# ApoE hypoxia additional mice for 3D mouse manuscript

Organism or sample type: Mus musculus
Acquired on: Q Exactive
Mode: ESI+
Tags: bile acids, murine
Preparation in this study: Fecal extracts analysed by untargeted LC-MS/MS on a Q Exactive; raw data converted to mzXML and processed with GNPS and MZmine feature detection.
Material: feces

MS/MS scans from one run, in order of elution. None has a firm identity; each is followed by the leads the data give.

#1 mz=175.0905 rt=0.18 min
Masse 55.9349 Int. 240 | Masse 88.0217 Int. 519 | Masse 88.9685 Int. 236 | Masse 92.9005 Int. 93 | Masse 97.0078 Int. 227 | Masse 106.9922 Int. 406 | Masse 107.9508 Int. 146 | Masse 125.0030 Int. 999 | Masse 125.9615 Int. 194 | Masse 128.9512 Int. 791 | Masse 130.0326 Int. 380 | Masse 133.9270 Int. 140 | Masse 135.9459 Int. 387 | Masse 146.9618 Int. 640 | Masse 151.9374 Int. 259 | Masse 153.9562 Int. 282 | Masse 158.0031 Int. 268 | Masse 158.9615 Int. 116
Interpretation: Neutral losses: C2H7N to 130.0326.

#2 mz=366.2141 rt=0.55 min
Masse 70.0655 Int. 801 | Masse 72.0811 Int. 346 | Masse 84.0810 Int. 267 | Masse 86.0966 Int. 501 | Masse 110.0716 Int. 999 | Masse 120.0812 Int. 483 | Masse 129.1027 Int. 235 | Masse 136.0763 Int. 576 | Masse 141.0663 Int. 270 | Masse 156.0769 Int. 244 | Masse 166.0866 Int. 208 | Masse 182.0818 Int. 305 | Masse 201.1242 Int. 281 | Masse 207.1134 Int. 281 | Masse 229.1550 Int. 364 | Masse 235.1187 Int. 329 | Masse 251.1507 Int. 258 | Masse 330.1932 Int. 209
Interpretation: Best ion formula, uncertain: C17H28N5O4+. Estimated probability 0.82.
Peak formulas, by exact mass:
- 70.0655 = C4H8N+
- 72.0811 = C4H10N+
- 84.0810 = C5H10N+
- 86.0966 = C5H12N+
- 110.0716 = C5H8N3+
- 120.0812 = C8H10N+
- 129.1027 = C6H13N2O+
- 136.0763 = C8H10NO+
- 141.0663 = C6H9N2O2+
- 156.0769 = C6H10N3O2+
- 166.0866 = C9H12NO2+
- 182.0818 = C9H12NO3+
- 201.1242 = C9H17N2O3+
- 207.1134 = C11H15N2O2+
- 229.1550 = C11H21N2O3+
- 235.1187 = C11H15N4O2+
- 251.1507 = C12H19N4O2+
- 330.1932 = C17H24N5O2+
Structure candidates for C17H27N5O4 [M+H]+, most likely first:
- CC(C)CC(NC(=O)C(Cc1cnc[nH]1)NC(=O)C1CCCN1)C(=O)O (16%)
- CC(C)CC(NC(=O)C1CCCN1C(=O)C(N)Cc1cnc[nH]1)C(=O)O (12%)
- CCC(C)C(N)C(=O)NC(Cc1cnc[nH]1)C(=O)N1CCCC1C(=O)O (7%)
- CCC(C)C(NC(=O)C1CCCN1C(=O)C(N)Cc1cnc[nH]1)C(=O)O (5%)
- none of these (60%)

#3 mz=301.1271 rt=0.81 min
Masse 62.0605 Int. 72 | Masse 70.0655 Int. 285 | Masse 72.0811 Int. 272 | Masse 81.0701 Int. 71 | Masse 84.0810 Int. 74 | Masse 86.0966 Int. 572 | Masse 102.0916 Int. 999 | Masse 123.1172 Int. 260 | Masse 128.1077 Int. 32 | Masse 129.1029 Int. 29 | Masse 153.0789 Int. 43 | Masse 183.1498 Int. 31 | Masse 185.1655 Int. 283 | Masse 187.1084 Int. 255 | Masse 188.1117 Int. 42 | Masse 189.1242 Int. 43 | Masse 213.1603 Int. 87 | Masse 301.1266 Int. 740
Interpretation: Small ions: 123.1172 C9H15+, 102.0916 C5H12NO+, 86.0966 C5H12N+, 84.0810 C5H10N+, 81.0701 C6H9+, 72.0811 C4H10N+, 70.0655 C4H8N+, 62.0605 C2H8NO+.

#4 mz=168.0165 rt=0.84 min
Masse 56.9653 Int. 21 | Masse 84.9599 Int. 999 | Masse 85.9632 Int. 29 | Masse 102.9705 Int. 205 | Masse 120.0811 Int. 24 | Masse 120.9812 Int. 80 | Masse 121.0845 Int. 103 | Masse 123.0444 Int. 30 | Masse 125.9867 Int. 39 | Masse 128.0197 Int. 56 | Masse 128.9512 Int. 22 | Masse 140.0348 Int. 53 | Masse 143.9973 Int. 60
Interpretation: Reads as inorganic or metal-containing ion. Estimated probability 0.80.

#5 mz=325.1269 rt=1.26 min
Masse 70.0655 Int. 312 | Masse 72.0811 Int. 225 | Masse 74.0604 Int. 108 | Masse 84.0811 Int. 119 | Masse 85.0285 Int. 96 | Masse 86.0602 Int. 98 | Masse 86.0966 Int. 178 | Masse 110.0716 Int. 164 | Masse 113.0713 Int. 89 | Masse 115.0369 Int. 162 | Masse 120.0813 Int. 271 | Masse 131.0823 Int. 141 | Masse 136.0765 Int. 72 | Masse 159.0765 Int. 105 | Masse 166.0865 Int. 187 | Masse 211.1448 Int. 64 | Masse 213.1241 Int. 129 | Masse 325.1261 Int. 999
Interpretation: Small ions: 159.0765 C6H11N2O3+, 136.0765 C8H10NO+, 131.0823 C5H11N2O2+, 120.0813 C8H10N+, 113.0713 C5H9N2O+, 110.0716 C5H8N3+, 86.0966 C5H12N+, 86.0602 C4H8NO+, 85.0285 C4H5O2+, 84.0811 C5H10N+, 74.0604 C3H8NO+, 72.0811 C4H10N+, 70.0655 C4H8N+.

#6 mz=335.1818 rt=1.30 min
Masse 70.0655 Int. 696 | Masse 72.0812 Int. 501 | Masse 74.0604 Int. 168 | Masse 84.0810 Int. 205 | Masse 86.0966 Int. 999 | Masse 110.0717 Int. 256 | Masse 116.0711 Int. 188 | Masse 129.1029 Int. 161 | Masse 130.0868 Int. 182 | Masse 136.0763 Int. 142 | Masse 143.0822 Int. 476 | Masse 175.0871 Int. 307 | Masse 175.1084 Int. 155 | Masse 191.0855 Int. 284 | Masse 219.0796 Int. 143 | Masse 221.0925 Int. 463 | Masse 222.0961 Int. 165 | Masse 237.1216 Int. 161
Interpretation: Small ions: 143.0822 C6H11N2O2+, 130.0868 C6H12NO2+, 129.1029 C6H13N2O+, 116.0711 C5H10NO2+, 110.0717 C5H8N3+, 86.0966 C5H12N+, 84.0810 C5H10N+, 74.0604 C3H8NO+, 72.0812 C4H10N+, 70.0655 C4H8N+. Tentative formulas, best first: C14H27N2O7+ (score 0.32, explains 79%).

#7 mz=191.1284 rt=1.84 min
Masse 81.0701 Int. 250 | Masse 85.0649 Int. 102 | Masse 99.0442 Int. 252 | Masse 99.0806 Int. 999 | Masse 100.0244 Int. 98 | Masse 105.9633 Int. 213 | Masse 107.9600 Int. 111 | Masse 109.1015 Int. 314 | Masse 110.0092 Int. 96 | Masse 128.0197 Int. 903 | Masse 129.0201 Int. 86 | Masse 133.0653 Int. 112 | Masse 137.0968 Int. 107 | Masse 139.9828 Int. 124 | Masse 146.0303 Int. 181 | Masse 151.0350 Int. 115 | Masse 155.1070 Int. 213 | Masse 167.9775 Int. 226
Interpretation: Likely formula C9H18O4 ([M+H]+, ion C9H19O4+). Estimated probability 0.89.
Peak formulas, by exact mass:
- 81.0701 = C6H9+
- 85.0649 = C5H9O+
- 99.0442 = C5H7O2+
- 99.0806 = C6H11O+
- 109.1015 = C8H13+
- 137.0968 = C9H13O+
- 155.1070 = C9H15O2+

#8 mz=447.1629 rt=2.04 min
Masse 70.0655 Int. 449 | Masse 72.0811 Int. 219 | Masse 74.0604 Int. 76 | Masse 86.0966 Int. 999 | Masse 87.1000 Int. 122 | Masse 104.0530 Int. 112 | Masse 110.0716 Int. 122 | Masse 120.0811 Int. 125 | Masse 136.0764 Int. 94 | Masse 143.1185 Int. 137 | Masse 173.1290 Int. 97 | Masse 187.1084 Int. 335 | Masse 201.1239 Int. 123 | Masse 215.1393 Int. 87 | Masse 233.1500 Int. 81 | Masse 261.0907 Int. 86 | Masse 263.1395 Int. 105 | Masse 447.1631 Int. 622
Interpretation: Small ions: 173.1290 C8H17N2O2+, 143.1185 C7H15N2O+, 136.0764 C8H10NO+, 120.0811 C8H10N+, 110.0716 C5H8N3+, 86.0966 C5H12N+, 74.0604 C3H8NO+, 72.0811 C4H10N+, 70.0655 C4H8N+. Tentative formulas, best first: C19H23N6O7+ (score 0.42, explains 91%).

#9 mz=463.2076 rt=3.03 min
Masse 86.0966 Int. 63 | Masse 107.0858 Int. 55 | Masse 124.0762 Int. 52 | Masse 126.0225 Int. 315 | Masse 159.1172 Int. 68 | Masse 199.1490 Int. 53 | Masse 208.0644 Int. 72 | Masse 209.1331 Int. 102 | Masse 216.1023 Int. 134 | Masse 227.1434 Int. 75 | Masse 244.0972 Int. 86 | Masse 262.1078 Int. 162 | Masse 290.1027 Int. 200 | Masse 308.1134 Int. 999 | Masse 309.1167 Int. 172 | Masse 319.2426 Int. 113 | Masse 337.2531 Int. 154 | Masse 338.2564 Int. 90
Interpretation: Small ions: 159.1172 C12H15+, 124.0762 C7H10NO+, 107.0858 C8H11+, 86.0966 C5H12N+.

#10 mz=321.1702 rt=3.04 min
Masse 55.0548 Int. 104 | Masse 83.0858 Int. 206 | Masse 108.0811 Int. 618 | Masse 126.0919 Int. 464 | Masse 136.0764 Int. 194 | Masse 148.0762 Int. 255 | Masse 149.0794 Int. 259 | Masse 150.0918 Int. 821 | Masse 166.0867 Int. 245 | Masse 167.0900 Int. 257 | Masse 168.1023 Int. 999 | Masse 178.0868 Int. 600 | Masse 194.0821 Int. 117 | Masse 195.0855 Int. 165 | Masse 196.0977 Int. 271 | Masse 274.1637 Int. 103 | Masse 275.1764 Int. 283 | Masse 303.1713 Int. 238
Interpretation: Ion formula C18H25O5+; adduct and structure open. This scan alone may not settle the call. Much of the strong signal is not assigned to this ion.

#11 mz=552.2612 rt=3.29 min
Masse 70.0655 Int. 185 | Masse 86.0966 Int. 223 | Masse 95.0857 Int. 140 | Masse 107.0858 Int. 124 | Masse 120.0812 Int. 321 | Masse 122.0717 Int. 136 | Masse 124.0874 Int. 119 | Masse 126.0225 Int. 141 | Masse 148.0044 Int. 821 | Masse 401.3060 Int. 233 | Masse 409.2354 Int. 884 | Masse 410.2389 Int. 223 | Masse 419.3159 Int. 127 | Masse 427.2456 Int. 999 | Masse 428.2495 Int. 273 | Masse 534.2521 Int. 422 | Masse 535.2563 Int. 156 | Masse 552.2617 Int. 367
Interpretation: Best ion formula, uncertain: C26H43NNaO8S+. Another ion of the same compound would help confirm this. Estimated probability 0.82.
Peak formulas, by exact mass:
- 70.0655 = C4H8N+
- 86.0966 = C5H12N+
- 95.0857 = C7H11+
- 107.0858 = C8H11+
- 120.0812 = C8H10N+
- 126.0225 = C2H8NO3S+
- 148.0044 = C2H7NNaO3S+
- 427.2456 = C24H36NaO5+
- 534.2521 = C26H41NNaO7S+
- 552.2617 = C26H43NNaO8S+ (precursor)

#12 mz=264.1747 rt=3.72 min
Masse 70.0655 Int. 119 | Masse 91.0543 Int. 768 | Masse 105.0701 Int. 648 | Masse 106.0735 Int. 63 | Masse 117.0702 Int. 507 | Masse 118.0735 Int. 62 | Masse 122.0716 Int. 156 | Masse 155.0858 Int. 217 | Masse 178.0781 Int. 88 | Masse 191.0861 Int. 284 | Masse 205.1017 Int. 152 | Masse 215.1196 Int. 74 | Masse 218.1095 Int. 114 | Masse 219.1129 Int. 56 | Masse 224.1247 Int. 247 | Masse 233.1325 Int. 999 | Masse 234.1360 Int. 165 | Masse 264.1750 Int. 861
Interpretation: [M+H]+ of C19H21N, probably Nortriptyline, CNCCC=C1c2ccccc2CCc2ccccc21. Class: Dibenzocycloheptenes. Estimated probability 0.73.
Peak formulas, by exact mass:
- 70.0655 = C4H8N+
- 91.0543 = C7H7+ benzyl/tropylium
- 105.0701 = C8H9+
- 117.0702 = C9H9+
- 155.0858 = C12H11+
- 191.0861 = C15H11+
- 205.1017 = C16H13+ (*C=C1c2ccccc2CCc2ccccc21)
- 218.1095 = C17H14+•
- 233.1325 = C18H17+
- 264.1750 = C19H22N+ (precursor)
Structure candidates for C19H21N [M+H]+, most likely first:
- Nortriptyline, CNCCC=C1c2ccccc2CCc2ccccc21 (73%)
- none of these (27%)

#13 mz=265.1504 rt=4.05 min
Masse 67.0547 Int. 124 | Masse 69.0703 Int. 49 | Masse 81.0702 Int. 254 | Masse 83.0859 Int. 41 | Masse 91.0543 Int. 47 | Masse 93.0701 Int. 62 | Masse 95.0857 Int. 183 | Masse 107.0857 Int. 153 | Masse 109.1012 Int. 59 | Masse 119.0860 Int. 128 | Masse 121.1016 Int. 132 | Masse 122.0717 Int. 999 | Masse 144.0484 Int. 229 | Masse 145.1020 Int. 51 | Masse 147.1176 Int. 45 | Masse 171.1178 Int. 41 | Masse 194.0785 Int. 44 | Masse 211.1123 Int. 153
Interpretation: Small ions: 122.0717 C6H8N3+, 109.1012 C8H13+. Tentative formulas, best first: C9H21N4O5+ (score 0.10, explains 74%).

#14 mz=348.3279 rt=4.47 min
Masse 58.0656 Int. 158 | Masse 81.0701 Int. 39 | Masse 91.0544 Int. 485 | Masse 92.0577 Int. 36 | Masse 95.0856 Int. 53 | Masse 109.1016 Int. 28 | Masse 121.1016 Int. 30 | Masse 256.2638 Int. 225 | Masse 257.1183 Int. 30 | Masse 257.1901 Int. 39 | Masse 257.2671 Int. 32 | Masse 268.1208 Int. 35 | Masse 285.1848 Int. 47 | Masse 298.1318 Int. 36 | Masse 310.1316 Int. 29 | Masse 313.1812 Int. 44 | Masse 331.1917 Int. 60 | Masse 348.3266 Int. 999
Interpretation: Likely formula C23H42NO ([M]+, ion C23H42NO+). Estimated probability 0.87.
Peak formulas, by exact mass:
- 58.0656 = C3H8N+
- 81.0701 = C6H9+
- 91.0544 = C7H7+
- 95.0856 = C7H11+
- 109.1016 = C8H13+
- 121.1016 = C9H13+
- 256.2638 = C16H34NO+
- 348.3266 = C23H42NO+ (precursor)
Structure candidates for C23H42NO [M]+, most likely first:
- C[N+](C)(CCCCCCCCCCCCCCO)Cc1ccccc1 (in silico) (18%)
- none of these (82%)

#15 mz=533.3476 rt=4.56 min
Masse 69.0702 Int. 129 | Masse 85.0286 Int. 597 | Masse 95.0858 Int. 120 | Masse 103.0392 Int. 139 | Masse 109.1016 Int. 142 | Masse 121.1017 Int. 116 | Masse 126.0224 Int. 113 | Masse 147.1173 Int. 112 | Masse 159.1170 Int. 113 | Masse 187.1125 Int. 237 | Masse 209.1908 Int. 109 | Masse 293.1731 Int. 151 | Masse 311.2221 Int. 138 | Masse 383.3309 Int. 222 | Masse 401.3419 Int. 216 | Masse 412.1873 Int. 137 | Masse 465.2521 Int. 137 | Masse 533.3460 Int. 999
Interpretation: Best ion formula, uncertain: C29H50NaO7+. Another ion of the same compound would help confirm this. Estimated probability 0.59.
Peak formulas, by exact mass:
- 69.0702 = C5H9+
- 85.0286 = C4H5O2+
- 95.0858 = C7H11+
- 103.0392 = C4H7O3+
- 109.1016 = C8H13+
- 121.1017 = C9H13+
- 147.1173 = C11H15+
- 159.1170 = C12H15+
- 187.1125 = C13H15O+
- 209.1908 = C14H25O+
- 293.1731 = C15H26NaO4+
- 311.2221 = C18H31O4+
- 401.3419 = C27H45O2+
- 533.3460 = C29H50NaO7+ (precursor)

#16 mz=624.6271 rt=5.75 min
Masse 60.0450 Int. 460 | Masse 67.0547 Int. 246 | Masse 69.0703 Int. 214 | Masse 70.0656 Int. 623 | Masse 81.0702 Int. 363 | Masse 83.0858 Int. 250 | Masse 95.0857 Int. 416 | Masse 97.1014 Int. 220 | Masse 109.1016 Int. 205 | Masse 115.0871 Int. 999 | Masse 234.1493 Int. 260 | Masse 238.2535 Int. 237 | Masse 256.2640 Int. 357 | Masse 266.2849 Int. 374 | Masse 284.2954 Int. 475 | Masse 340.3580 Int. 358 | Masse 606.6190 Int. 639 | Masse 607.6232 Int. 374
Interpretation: Ion formula C40H82NO3+; adduct and structure open. Estimated probability 0.96.
Peak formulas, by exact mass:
- 60.0450 = C2H6NO+
- 67.0547 = C5H7+
- 69.0703 = C5H9+
- 70.0656 = C4H8N+
- 81.0702 = C6H9+
- 83.0858 = C6H11+
- 95.0857 = C7H11+
- 97.1014 = C7H13+
- 109.1016 = C8H13+
- 238.2535 = C16H32N+
- 256.2640 = C16H34NO+
- 266.2849 = C18H36N+
- 284.2954 = C18H38NO+
- 340.3580 = C22H46NO+
- 606.6190 = C40H80NO2+

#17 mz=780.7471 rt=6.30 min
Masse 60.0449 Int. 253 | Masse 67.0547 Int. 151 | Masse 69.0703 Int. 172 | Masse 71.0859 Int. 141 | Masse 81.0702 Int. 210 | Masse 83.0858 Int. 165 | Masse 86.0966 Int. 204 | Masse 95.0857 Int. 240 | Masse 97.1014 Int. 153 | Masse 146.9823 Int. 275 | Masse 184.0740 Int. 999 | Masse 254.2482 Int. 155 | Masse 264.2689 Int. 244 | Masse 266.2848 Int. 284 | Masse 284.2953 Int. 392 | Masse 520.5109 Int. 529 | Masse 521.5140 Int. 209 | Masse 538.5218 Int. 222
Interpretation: Small ions: 97.1014 C7H13+, 95.0857 C7H11+, 86.0966 C5H12N+, 83.0858 C6H11+, 81.0702 C6H9+, 71.0859 C5H11+, 69.0703 C5H9+, 67.0547 C5H7+, 60.0449 C2H6NO+.

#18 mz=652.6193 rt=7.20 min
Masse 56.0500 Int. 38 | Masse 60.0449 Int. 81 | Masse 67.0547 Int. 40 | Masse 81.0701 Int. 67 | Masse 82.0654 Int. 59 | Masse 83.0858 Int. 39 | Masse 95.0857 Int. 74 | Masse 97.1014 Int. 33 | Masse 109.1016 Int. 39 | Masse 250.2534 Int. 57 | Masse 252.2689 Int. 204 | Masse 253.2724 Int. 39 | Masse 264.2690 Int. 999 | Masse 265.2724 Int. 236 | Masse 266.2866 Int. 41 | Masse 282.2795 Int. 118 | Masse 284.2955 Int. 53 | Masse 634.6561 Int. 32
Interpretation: Small ions: 95.0857 C7H11+, 82.0654 C5H8N+, 81.0701 C6H9+, 60.0449 C2H6NO+.

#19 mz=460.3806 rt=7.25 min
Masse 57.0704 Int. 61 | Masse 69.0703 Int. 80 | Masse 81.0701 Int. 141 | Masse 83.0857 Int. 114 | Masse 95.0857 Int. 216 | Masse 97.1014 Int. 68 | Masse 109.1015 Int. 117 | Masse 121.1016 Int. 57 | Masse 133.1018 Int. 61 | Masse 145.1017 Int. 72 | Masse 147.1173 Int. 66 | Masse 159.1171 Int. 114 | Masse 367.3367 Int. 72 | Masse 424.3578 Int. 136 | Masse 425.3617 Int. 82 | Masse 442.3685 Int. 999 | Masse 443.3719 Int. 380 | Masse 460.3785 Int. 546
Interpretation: Likely formula C29H49NO3 ([M+H]+, ion C29H50NO3+). Estimated probability 0.70.
Peak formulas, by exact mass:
- 57.0704 = C4H9+
- 69.0703 = C5H9+
- 81.0701 = C6H9+
- 83.0857 = C6H11+
- 95.0857 = C7H11+
- 97.1014 = C7H13+
- 109.1015 = C8H13+
- 121.1016 = C9H13+
- 133.1018 = C10H13+
- 145.1017 = C11H13+
- 147.1173 = C11H15+
- 159.1171 = C12H15+
- 367.3367 = C27H43+
- 424.3578 = C29H46NO+
- 442.3685 = C29H48NO2+
- 460.3785 = C29H50NO3+ (precursor)

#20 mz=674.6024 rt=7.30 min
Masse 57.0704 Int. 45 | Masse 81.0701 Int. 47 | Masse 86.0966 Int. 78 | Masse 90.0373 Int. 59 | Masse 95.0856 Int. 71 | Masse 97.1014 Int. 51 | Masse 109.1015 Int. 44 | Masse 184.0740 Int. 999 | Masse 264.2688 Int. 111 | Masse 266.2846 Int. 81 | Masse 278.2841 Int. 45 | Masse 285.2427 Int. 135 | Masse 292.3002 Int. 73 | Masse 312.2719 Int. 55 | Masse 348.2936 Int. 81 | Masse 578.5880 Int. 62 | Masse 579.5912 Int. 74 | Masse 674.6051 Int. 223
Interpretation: Small ions: 97.1014 C7H13+, 95.0856 C7H11+, 86.0966 C5H12N+.

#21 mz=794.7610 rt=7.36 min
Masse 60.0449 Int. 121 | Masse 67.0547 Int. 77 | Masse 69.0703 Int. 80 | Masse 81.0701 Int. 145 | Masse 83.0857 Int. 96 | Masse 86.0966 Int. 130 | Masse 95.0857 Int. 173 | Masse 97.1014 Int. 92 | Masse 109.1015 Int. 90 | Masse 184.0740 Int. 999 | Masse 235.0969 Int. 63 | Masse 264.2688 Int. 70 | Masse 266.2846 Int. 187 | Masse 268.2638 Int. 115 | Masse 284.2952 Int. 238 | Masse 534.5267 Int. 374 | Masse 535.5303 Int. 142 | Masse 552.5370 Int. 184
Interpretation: Small ions: 109.1015 C8H13+, 97.1014 C7H13+, 95.0857 C7H11+, 86.0966 C5H12N+, 83.0857 C6H11+, 81.0701 C6H9+, 69.0703 C5H9+, 67.0547 C5H7+, 60.0449 C2H6NO+.

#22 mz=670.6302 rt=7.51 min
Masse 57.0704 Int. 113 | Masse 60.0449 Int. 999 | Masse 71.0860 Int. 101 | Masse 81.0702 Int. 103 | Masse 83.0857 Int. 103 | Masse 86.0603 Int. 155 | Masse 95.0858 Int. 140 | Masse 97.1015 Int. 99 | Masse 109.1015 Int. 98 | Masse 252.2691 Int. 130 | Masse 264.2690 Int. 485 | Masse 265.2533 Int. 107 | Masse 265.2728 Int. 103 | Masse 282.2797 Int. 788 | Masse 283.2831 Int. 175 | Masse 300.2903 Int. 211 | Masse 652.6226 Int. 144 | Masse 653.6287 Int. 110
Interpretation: Small ions: 109.1015 C8H13+, 97.1015 C7H13+, 95.0858 C7H11+, 86.0603 C4H8NO+, 83.0857 C6H11+, 81.0702 C6H9+, 71.0860 C5H11+, 60.0449 C2H6NO+, 57.0704 C4H9+.
